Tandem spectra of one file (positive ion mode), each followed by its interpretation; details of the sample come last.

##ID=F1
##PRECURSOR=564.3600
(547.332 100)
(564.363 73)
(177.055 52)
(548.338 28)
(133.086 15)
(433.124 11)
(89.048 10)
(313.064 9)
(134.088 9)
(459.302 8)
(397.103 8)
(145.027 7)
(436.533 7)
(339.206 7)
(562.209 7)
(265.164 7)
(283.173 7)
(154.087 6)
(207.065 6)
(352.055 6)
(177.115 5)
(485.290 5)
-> Precursor loses NH3 to 547.332. By mass alone: 154.087 C8H12NO2+. Formula: undetermined. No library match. Retention 2.4 min.

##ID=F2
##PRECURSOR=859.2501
(303.087 100) C16H15O6+
(551.135 25) C25H27O14+
(431.136 23)
(304.089 21)
(345.101 16) C11H21O12+
(533.134 14) C18H29O18+
(465.131 14) C29H21O6+
(145.046 13)
(449.139 13)
(369.097 12) C20H17O7+
(105.014 11)
(177.055 11) C10H9O3+
(127.035 10)
(179.036 8)
(552.136 8)
(195.029 7) C9H7O5+
(281.067 7) C13H13O7+
(448.130 7)
(679.180 6) C31H35O17+
(153.018 6) C7H5O4+
(346.110 6)
(219.027 6) C11H7O5+
-> Likely formula C37H46O23 ([M+H]+, ion C37H47O23+). Likely class: Flavonoids. Confidence 0.89. Retention 2.4 min.

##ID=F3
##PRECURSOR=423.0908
(423.091 100) C17H20NaO11+ (precursor)
(379.099 14) C16H20NaO9+ loss of CO2
(271.040 3) C9H12NaO8+
(380.108 3)
(175.032 3)
(153.051 2) C6H10NaO3+
(337.083 2)
(155.030 1) C5H8NaO4+
(127.001 1)
(354.052 1)
(109.028 1) C6H5O2+
(193.063 1)
(346.057 1)
(242.227 1)
(151.028 1)
(278.054 1)
(286.036 1)
(234.984 1)
(81.064 1)
(227.018 1) C9H7O7+
(251.121 1)
(272.074 1)
-> Tentative composition C17H20NaO11+. Confidence 0.57. Retention 2.5 min.

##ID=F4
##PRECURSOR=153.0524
(121.024 100) C5H6NaO2+ loss of CH4O
(153.051 31) C6H10NaO3+ (precursor)
(107.081 10)
(139.036 7) C5H8NaO3+ loss of CH2
(149.979 7)
(136.927 5)
-> Tentative composition C6H10NaO3+. Confidence 0.54. Retention 2.5 min.
Structure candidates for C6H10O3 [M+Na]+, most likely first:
Methyl levulinate, COC(=O)CCC(C)=O (44%)
something else (56%)

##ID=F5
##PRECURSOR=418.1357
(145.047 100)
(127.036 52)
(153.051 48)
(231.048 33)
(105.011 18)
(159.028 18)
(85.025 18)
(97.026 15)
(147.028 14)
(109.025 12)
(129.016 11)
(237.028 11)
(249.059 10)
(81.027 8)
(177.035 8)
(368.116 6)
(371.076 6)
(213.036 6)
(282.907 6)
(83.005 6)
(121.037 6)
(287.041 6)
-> Tentative composition C17H24NO11+. This scan alone may not settle the call. Some main peaks are unassigned, so the spectrum may be mixed. Retention 2.5 min.

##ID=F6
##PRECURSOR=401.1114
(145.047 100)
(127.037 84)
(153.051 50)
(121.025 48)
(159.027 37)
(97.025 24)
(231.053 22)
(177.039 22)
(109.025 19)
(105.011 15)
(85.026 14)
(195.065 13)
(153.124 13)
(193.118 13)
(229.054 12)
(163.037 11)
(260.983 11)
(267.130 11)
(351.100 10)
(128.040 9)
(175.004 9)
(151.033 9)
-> Tentative composition C17H21O11+. This scan alone may not settle the call. Some main peaks are unassigned, so the spectrum may be mixed. Retention 2.5 min.

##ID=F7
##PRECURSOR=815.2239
(347.075 100) C17H15O8+
(348.078 25)
(332.052 16)
(145.051 10)
(187.059 9) C8H11O5+
(103.039 8) C4H7O3+
(307.110 7) C23H15O+
(97.024 6)
(654.166 6)
(231.046 5)
(215.033 5) C12H7O4+
(349.082 5)
(653.172 5)
(163.064 5)
(127.035 4)
(558.044 4)
(146.102 4)
(317.031 4)
(463.124 4)
(667.516 4)
(330.710 4)
(617.145 4)
-> Likely formula C35H42O22 ([M+H]+, ion C35H43O22+). Confidence 0.88. Retention 2.5 min.
Structure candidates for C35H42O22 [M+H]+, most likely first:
COc1cc(-c2oc3c(OC)c(O)cc(O)c3c(=O)c2OC2OC(COC(=O)CC(C)(O)CC(=O)OC3OC(CO)C(O)C(O)C3O)C(O)C(O)C2O)ccc1O (16%)
something else (84%)

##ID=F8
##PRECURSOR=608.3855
(608.387 100) C26H58NO14+ (precursor)
(591.359 78) C26H55O14+ loss of NH3
(177.112 31) C8H17O4+
(133.085 25)
(592.360 23)
(89.056 12)
(219.100 11) C13H15O3+
(593.384 10)
(209.077 7)
(605.168 7)
(291.115 6)
(415.257 6)
(178.115 6)
(543.123 6)
(171.077 5)
(351.164 5)
(592.046 5)
(343.081 5)
(353.124 5)
(471.265 5)
(547.317 5)
(159.028 5) C6H7O5+
-> [M+NH4]+ of C26H54O14, probably HO-PEG13-OH, OCCOCCOCCOCCOCCOCCOCCOCCOCCOCCOCCOCCOCCO. Likely class: Organooxygen compounds. This scan alone may not settle the call. Confidence 0.80. Retention 2.5 min.
Structure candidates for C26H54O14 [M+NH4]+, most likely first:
HO-PEG13-OH, OCCOCCOCCOCCOCCOCCOCCOCCOCCOCCOCCOCCOCCO (80%)
something else (20%)

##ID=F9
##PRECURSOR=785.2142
(317.066 100) C16H13O7+
(623.153 19) C28H31O16+
(318.071 19)
(127.037 17) C6H7O3+
(477.052 9)
(205.072 9)
(187.059 7) C8H11O5+
(282.073 7)
(149.059 7) C9H9O2+
(623.500 7)
(339.247 7)
(145.045 6)
(615.252 6)
(99.045 5) C5H7O2+
(317.006 5)
(318.106 5)
(740.079 5)
(343.939 5)
(474.534 5)
(85.022 5)
(163.058 5) C6H11O5+
(169.040 5)
-> Likely formula C34H40O21 ([M+H]+, ion C34H41O21+). Confidence 0.78. Retention 2.5 min.

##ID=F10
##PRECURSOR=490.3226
(490.322 100) C21H48NO11+ (precursor)
(473.297 66) C21H45O11+ loss of NH3
(103.070 22)
(474.302 15)
(133.087 13)
(89.054 12)
(191.123 11)
(147.101 9) C7H15O3+
(177.109 6)
(221.140 5)
(227.167 4)
(348.167 3)
(473.233 3)
(265.170 3)
(412.090 3)
(235.152 3) C11H23O5+
(239.137 3)
(289.150 3)
(190.042 2)
(105.028 2)
(384.113 2)
(333.064 2)
-> Tentatively COCCOCCOCCOCCOCCOCCOCCOCCOCCOCCO (C21H44O11, [M+NH4]+). This scan alone may not settle the call. Confidence 0.66. Retention 2.5 min.
Structure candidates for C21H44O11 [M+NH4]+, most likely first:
COCCOCCOCCOCCOCCOCCOCCOCCOCCOCCO (66%)
something else (34%)

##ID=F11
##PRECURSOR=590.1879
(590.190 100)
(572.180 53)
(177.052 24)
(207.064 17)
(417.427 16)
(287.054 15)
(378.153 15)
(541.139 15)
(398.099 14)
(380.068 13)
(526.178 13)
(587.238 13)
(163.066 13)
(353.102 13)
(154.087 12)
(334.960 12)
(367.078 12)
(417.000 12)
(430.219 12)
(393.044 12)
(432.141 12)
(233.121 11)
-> Precursor loses H2O to 572.180. By mass alone: 154.087 C8H12NO2+. Formula: undetermined. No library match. Retention 2.6 min.

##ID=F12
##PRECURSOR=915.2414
(303.052 100) C8H15O12+
(247.934 22)
(127.037 21)
(145.048 19) C6H9O4+
(677.972 15)
(304.052 14)
(271.086 14)
(753.187 13) C33H37O20+
(163.059 12) C6H11O5+
(307.100 12) C12H19O9+
(246.921 12)
(321.924 11)
(565.982 10)
(789.992 10)
(789.968 10)
(187.058 9) C8H11O5+
(441.167 9) C28H25O5+
(317.945 8)
(299.930 7)
(109.023 7)
(245.931 6)
(250.914 6)
-> Likely formula C39H50O27 ([M+H-2H2O]+, ion C39H47O25+). Confidence 0.75. Retention 2.6 min.

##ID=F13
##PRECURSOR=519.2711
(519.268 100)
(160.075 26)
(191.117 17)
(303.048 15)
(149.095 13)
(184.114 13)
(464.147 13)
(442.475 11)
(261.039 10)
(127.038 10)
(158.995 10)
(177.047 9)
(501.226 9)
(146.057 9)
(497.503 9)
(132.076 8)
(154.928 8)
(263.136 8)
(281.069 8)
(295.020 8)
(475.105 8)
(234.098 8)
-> Tentative composition C27H39N2O8+. This scan alone may not settle the call. Retention 2.6 min.

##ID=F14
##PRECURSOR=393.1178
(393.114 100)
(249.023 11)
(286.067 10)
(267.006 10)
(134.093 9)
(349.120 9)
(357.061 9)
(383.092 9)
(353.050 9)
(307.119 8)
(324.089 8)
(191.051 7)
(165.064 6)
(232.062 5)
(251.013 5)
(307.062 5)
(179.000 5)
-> Tentative composition C17H22NaO9+. This ion alone may not settle the call. Retention 2.6 min.

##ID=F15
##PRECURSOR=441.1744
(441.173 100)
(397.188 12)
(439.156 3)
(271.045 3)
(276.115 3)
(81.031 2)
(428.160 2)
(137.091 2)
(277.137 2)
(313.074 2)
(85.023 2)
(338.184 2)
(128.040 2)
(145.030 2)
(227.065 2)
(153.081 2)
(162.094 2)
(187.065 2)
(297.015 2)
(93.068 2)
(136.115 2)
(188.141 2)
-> Tentative composition C19H30NaO10+. This scan alone may not settle the call. Retention 2.6 min.

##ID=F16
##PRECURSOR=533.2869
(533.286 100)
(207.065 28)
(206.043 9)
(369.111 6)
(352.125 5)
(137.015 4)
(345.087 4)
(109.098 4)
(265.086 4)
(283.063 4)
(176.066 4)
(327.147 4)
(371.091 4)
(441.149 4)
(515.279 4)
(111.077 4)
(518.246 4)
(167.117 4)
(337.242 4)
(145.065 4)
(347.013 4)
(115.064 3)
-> Precursor loses H2O to 515.279. Formula: undetermined. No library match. Retention 2.6 min.

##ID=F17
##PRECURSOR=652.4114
(347.080 100) C10H19O13+
(652.412 96) C28H62NO15+ (precursor)
(635.381 47) C28H59O15+ loss of NH3
(332.057 33)
(636.387 21)
(133.082 20)
(89.058 17)
(151.073 12)
(509.140 12)
(637.394 9)
(309.182 8) C21H25O2+
(169.080 8)
(178.046 7)
(348.085 7)
(91.035 7)
(125.039 7)
(177.109 7)
(424.507 7)
(221.137 7) C10H21O5+
(147.061 6)
(229.136 6)
(85.022 6)
-> [M+NH4]+ of C28H58O15; probably HO-PEG14-OH, OCCOCCOCCOCCOCCOCCOCCOCCOCCOCCOCCOCCOCCOCCO or a near isomer. This scan alone may not settle the call. Confidence 0.70. Retention 2.6 min.
Structure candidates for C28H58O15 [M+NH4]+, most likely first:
HO-PEG14-OH, OCCOCCOCCOCCOCCOCCOCCOCCOCCOCCOCCOCCOCCOCCO (27%)
something else (73%)

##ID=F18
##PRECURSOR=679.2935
(351.142 100)
(677.169 31)
(247.128 19) C13H20NaO3+
(207.069 15)
(248.134 14)
(242.161 11)
(491.183 11) C23H32NaO10+
(340.990 10)
(205.009 8) C8H6NaO5+
(530.095 8)
(471.084 8)
(169.100 8) C13H13+
(259.082 8) C11H15O7+
(331.110 8)
(638.200 7)
(117.028 7)
(352.147 7)
(151.111 7) C10H15O+
(130.066 6)
(198.019 6)
(243.052 6)
(635.125 6)
-> Tentative composition C32H48NaO14+. Confidence 0.61. Retention 2.7 min.

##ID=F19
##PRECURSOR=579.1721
(271.060 100) C15H11O5+
(433.115 47) C21H21O10+
(272.064 17)
(579.171 16) C27H31O14+ (precursor)
(434.118 11)
-> [M+H]+ of C27H30O14; a weak lead is Isorhoifolin, CC1OC(OCC2OC(Oc3cc(O)c4c(=O)cc(-c5ccc(O)cc5)oc4c3)C(O)C(O)C2O)C(O)C(O)C1O or something close to it. Confidence 0.68. Retention 2.7 min.
Structure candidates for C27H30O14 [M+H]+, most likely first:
Isorhoifolin, CC1OC(OCC2OC(Oc3cc(O)c4c(=O)cc(-c5ccc(O)cc5)oc4c3)C(O)C(O)C2O)C(O)C(O)C1O (68%)
something else (32%)

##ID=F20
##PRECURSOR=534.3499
(534.348 100) C23H52NO12+ (precursor)
(517.322 88) C23H49O12+ loss of NH3
(133.079 20)
(103.074 18) C5H11O2+
(518.323 16)
(147.099 12)
(209.140 7)
(191.121 5)
(221.142 5)
(207.064 4) C11H11O4+
(514.236 4)
(87.041 4)
(207.150 4)
(236.183 4) C11H26NO4+
(265.155 4) C19H21O+
(135.111 3)
(141.093 3)
(147.045 3)
(309.196 3)
(341.221 3)
(280.183 3)
(167.140 3)
-> Tentative composition C23H52NO12+. This scan alone may not settle the call. Confidence 0.81. Retention 2.7 min.
Structure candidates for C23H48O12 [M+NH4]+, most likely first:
COCCOCCOCCOCCOCCOCCOCCOCCOCCOCCOCCO (27%)
OCCOCCOCCOCCCOCCOCCOCCOCCOCCOCCOCCO (in silico) (6%)
something else (67%)

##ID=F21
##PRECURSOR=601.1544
(601.151 100) C27H30NaO14+ (precursor)
(331.113 13)
(177.056 11) C10H9O3+
(599.278 10)
(272.069 9)
(433.111 9)
(271.070 9) C17H12NaO2+
(303.279 8)
(399.103 8)
(555.273 8)
(422.922 8)
(145.089 7)
(145.025 6) C7H6NaO2+
(219.013 6) C7H7O8+
(599.202 6)
(120.071 6)
(280.137 6)
(377.183 6)
(396.130 6)
(244.087 5)
(419.015 5)
(179.035 5) C9H7O4+
-> Tentative composition C27H30NaO14+. Confidence 0.57. Retention 2.7 min.

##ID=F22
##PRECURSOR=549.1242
(549.125 100) C25H25O14+ (precursor)
(343.081 47) C18H15O7+
(314.074 27)
(328.058 20)
(313.073 16) C10H17O11+
(344.085 15)
(373.095 15)
(325.067 14) C18H13O6+
(469.114 12) C24H21O10+ loss of CH4O4
(526.506 10)
(298.051 8)
(526.992 8)
(368.085 7)
(463.115 7)
(532.300 7)
(409.095 7)
(121.099 6) C9H13+
(299.059 6) C9H15O11+
(207.052 6)
(505.127 6) C24H25O12+ loss of CO2
(103.036 6)
(355.077 6) C19H15O7+
-> Tentative composition C25H25O14+. Confidence 0.81. Retention 2.7 min.

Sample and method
Organism: Citrus sinensis
Acquired on: maXis 4G
Extract: ethanol (100%)
Material: leaf
Title: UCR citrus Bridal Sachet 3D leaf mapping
Keywords: citrus, orange, HLB, greening, leaf
